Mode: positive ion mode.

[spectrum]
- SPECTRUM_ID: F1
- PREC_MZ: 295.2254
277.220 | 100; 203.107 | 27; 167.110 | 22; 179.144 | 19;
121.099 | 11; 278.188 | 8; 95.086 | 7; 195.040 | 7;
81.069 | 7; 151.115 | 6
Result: Composition C18H31O3+; not identified further. This scan alone may not settle the call. Much of the strong signal is not assigned to this ion. Retention 586 s.

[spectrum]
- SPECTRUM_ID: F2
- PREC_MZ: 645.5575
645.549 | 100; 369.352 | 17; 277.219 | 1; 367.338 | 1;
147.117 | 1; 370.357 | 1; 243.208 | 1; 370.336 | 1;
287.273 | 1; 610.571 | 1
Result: By mass alone: 147.117 C11H15+. Ranked ion formulas (unconfirmed): C40H73N2O4+ (87% of fragment height). Retention 512 s.

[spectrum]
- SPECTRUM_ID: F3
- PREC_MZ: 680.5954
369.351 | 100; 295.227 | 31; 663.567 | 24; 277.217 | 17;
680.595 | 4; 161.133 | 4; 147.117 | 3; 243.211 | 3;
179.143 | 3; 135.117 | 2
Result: [M+NH4]+ of C45H74O3; a weak lead is CCCc1oc(CCCCCCCCC(=O)OC2CCC3(C)C(=CCC4C3CCC3(C)C(C(C)CCCC(C)C)CCC43)C2)c(C)c1C or something close to it. Class: Steroids and steroid derivatives. (p = 0.53). Retention 569 s.
Structure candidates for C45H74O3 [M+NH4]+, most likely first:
CCCCCc1oc(CCCCCCC(=O)OC2CCC3(C)C(=CCC4C3CCC3(C)C(C(C)CCCC(C)C)CCC43)C2)c(C)c1C 14%
CCCc1oc(CCCCCCCCC(=O)OC2CCC3(C)C(=CCC4C3CCC3(C)C(C(C)CCCC(C)C)CCC43)C2)c(C)c1C 10%
other 76%
Assigned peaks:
680.595 C45H78NO3+ (precursor)
663.567 C45H75O3+ (NH3 lost)
369.351 C27H45+
295.227 C18H31O3+
277.217 C18H29O2+

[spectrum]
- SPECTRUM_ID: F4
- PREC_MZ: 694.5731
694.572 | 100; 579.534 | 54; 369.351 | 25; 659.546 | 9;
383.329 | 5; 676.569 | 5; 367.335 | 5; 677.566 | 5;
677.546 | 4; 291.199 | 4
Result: C45H76NO4+; most likely C45H72O4 as [M+NH4]+. No structure assigned. Class: Steroids and steroid derivatives. (p = 0.90). Retention 477 s.
Assigned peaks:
694.572 C45H76NO4+ (precursor)
676.569 C45H74NO3+ (H2O lost)
659.546 C45H71O3+ (H2O + NH3 lost)
579.534 C37H71O4+ (C8H5N lost)
383.329 C27H43O+
369.351 C27H45+
367.335 C27H43+

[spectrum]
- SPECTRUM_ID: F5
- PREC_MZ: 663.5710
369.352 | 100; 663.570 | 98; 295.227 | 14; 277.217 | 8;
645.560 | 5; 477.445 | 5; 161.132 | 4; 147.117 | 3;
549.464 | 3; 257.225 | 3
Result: C45H75O3+; most likely C45H74O3 as [M+H]+. No structure assigned. Class: Steroids and steroid derivatives. (p = 0.98). Retention 514 s.
Structure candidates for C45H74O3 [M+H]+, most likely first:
CCCCCc1oc(CCCCCCC(=O)OC2CCC3(C)C(=CCC4C3CCC3(C)C(C(C)CCCC(C)C)CCC43)C2)c(C)c1C 14%
other 86%
Assigned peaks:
663.570 C45H75O3+ (precursor)
645.560 C45H73O2+ (H2O lost)
477.445 C35H57+ (C10H18O3 lost)
369.352 C27H45+
295.227 C18H31O3+
277.217 C18H29O2+

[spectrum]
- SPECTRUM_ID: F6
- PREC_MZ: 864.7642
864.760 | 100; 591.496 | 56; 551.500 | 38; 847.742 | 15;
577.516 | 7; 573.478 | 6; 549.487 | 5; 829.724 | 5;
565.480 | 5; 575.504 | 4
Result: Tentative composition C53H102NO7+. Retention 580 s.
Assigned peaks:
864.760 C53H102NO7+ (precursor)
847.742 C53H99O7+ (NH3 lost)
829.724 C53H97O6+ (H2O + NH3 lost)
591.496 C37H67O5+
577.516 C37H69O4+
575.504 C37H67O4+
573.478 C33H65O7+
565.480 C35H65O5+
551.500 C35H67O4+
549.487 C35H65O4+

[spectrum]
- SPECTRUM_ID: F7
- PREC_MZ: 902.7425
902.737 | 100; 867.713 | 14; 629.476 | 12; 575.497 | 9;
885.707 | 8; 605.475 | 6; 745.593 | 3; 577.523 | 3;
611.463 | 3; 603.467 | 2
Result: Mass differences fit H2O + NH3 to 867.713. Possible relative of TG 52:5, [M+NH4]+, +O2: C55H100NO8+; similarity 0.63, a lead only. Retention 539 s.

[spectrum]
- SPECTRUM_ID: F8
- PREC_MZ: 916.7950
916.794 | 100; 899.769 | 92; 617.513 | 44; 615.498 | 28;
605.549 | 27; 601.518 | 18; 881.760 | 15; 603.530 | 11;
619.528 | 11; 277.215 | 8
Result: Tentative composition C57H106NO7+. Retention 583 s.
Assigned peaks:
916.794 C57H106NO7+ (precursor)
899.769 C57H103O7+ (NH3 lost)
881.760 C57H101O6+ (H2O + NH3 lost)
619.528 C39H71O5+
617.513 C39H69O5+
615.498 C39H67O5+
605.549 C39H73O4+
601.518 C39H69O4+
277.215 C18H29O2+

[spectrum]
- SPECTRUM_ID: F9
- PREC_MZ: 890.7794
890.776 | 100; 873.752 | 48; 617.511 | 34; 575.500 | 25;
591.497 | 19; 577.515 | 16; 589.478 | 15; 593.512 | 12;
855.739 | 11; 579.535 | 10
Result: Tentative composition C55H104NO7+. Retention 580 s.
Assigned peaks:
890.776 C55H104NO7+ (precursor)
873.752 C55H101O7+ (NH3 lost)
855.739 C55H99O6+ (H2O + NH3 lost)
617.511 C39H69O5+
593.512 C37H69O5+
591.497 C37H67O5+
579.535 C37H71O4+
575.500 C37H67O4+

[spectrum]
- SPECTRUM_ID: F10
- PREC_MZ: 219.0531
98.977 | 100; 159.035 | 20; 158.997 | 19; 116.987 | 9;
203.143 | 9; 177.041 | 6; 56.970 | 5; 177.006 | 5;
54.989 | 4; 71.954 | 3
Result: Likely metal adduct ion. (p = 0.60). Retention 673 s.

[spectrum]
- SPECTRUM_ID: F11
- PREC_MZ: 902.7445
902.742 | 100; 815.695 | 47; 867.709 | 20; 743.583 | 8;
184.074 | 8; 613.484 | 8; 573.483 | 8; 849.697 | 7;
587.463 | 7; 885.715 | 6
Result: Tentative composition C55H100NO8+. Retention 496 s.

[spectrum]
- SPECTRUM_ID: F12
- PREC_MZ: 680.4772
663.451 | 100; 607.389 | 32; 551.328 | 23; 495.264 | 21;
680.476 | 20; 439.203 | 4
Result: [M+NH4]+ of C42H63O4P; probably Tris(2,4-di-tert-butylphenyl)phosphate, CC(C)(C)c1ccc(OP(=O)(Oc2ccc(C(C)(C)C)cc2C(C)(C)C)Oc2ccc(C(C)(C)C)cc2C(C)(C)C)c(C(C)(C)C)c1 or a near isomer. Class: Organic phosphoric acids and derivatives. (p = 0.78). Retention 805 s.
Structure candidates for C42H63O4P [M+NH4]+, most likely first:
Tris(2,4-di-tert-butylphenyl)phosphate, CC(C)(C)c1ccc(OP(=O)(Oc2ccc(C(C)(C)C)cc2C(C)(C)C)Oc2ccc(C(C)(C)C)cc2C(C)(C)C)c(C(C)(C)C)c1 36%
tris(3,5-ditert-butylphenyl) phosphate, CC(C)(C)c1cc(OP(=O)(Oc2cc(C(C)(C)C)cc(C(C)(C)C)c2)Oc2cc(C(C)(C)C)cc(C(C)(C)C)c2)cc(C(C)(C)C)c1 4%
other 60%
Assigned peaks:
680.476 C42H67NO4P+ (precursor)
663.451 C42H64O4P+ (NH3 lost)
607.389 C38H56O4P+ (C4H11N lost)
551.328 C34H48O4P+ (C8H19N lost)
495.264 C30H40O4P+ (C12H27N lost)

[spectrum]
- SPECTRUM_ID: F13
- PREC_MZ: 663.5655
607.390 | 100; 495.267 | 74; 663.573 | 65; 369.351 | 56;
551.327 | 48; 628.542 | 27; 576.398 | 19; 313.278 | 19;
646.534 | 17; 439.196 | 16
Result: Tentative composition C40H75N2O5+. Retention 477 s.

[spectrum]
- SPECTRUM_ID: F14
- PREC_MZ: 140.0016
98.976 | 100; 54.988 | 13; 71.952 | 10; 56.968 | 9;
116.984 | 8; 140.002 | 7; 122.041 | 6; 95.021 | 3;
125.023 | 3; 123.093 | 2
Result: Likely inorganic or metal-containing ion. (p = 0.80). Retention 1097 s.

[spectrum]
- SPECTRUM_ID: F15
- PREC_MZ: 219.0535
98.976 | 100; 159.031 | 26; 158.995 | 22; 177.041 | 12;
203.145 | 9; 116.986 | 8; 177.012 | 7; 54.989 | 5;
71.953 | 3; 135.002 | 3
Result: Likely metal adduct ion. (p = 0.60). Retention 696 s.

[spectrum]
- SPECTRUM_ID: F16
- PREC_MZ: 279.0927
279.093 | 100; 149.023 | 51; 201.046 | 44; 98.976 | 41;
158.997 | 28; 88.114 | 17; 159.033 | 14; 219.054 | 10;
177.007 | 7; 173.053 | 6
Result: Composition C18H16OP+; not identified further. Much of the strong signal is not assigned to this ion. Retention 1075 s.

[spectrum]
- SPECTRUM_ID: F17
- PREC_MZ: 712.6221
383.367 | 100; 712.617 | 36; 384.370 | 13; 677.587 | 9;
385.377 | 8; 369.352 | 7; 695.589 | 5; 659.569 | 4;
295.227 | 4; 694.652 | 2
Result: Tentative composition C46H82NO4+. (p = 0.54). Retention 538 s.
Assigned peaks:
712.617 C46H82NO4+ (precursor)
677.587 C46H77O3+ (H2O + NH3 lost)
383.367 C28H47+
369.352 C27H45+
295.227 C18H31O3+

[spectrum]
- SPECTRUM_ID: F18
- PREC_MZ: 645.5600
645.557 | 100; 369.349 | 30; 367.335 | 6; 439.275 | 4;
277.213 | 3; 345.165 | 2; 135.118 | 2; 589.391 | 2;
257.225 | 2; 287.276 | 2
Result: Tentative composition C45H73O2+. This scan alone may not settle the call. Retention 528 s.

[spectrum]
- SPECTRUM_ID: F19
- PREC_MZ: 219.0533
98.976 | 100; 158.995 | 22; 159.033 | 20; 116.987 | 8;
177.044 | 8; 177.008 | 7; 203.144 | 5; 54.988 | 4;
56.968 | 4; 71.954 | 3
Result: Likely metal adduct ion. (p = 0.60). Retention 1092 s.

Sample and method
Source: Rattus norvegicus
Study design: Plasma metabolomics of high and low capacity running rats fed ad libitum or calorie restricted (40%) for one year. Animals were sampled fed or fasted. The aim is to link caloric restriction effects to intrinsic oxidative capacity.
Method: reversed phase LC-QTOF
Material: plasma
Treatment: ad libitum feeding
Time: 52 weeks of diet
Feeding state: Fed
Genotype: low capacity runner
Title: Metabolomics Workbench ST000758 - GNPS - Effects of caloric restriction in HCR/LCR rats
